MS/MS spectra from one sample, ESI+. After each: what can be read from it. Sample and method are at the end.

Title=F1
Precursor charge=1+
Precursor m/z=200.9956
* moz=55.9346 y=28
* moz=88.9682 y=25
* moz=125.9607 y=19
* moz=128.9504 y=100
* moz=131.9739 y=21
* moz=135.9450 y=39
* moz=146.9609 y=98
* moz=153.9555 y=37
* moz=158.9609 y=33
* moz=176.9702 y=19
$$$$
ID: Likely inorganic or metal-containing ion. Estimated probability 0.80. Eluted at 1.7 min.

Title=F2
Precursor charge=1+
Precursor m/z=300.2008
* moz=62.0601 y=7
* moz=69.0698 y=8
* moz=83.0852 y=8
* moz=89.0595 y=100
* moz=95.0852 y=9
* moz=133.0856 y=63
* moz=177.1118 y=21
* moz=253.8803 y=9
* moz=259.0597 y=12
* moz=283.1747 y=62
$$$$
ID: [M+NH4]+ of C12H26O7, probably Hexaethylene glycol, OCCOCCOCCOCCOCCOCCO. Estimated probability 0.87. Eluted at 1.7 min.
Fragment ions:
  283.1747 = C12H27O7+ loss of NH3
  133.0856 = C6H13O3+ loss of C6H17NO4
  95.0852 = C7H11+
  89.0595 = C4H9O2+
  83.0852 = C6H11+
  69.0698 = C5H9+
Possible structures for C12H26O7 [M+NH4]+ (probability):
  Hexaethylene glycol, OCCOCCOCCOCCOCCOCCO (87%)
  not listed (13%)

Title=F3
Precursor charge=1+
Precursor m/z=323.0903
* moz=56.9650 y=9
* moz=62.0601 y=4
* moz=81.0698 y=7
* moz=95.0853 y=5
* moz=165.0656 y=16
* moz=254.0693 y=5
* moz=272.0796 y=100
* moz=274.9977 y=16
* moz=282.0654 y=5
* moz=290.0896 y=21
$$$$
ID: Small ions: 95.0853 C7H11+, 81.0698 C6H9+. No formula scored well. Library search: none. Eluted at 1.7 min.

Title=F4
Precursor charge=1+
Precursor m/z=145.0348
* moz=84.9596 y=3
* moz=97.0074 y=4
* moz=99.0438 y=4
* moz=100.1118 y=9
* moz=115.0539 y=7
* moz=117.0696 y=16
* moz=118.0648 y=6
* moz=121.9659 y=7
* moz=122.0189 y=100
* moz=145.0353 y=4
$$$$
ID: No formula scored well. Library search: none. Eluted at 1.7 min.

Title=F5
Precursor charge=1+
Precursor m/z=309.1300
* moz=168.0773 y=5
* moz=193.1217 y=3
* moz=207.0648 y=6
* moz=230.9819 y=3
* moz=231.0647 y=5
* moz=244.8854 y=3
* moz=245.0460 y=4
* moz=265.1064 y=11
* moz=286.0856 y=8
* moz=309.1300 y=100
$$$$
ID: Tentative composition C14H22NaO6+. Another ion of the same compound would help confirm this. Eluted at 1.7 min.

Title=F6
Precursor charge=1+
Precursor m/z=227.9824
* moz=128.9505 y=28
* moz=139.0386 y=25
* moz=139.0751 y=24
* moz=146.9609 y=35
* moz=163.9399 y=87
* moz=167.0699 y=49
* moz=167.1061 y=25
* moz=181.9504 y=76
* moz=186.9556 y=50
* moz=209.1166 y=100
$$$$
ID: Probably not a sample metabolite as such: iron adduct ion, FeC6H8N2O4+. Estimated probability 0.76. Eluted at 1.8 min.

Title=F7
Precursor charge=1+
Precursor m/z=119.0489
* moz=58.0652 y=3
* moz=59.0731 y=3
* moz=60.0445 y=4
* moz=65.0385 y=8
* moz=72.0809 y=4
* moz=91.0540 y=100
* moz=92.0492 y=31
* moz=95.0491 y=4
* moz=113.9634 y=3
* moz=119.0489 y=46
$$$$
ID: The ion is C8H7O+. Estimated probability 0.99. Eluted at 1.8 min.
Fragment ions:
  119.0489 = precursor
  91.0540 = C7H7+ loss of CO
  65.0385 = C5H5+ loss of C3H2O
Possible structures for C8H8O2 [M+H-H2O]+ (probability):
  Phenylacetic acid, O=C(O)Cc1ccccc1 (30%)
  not listed (70%)

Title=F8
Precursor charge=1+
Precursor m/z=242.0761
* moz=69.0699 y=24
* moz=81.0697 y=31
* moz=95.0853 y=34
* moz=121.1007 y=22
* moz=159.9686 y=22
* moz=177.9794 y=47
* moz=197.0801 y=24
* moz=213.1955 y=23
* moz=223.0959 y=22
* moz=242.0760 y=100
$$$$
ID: No formula scored well. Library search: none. Eluted at 1.9 min.

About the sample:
Instrument: Q Exactive
Method: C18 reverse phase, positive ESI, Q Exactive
Run type: blank
Project: Chemical and Genetic Fungal Diversity
Repository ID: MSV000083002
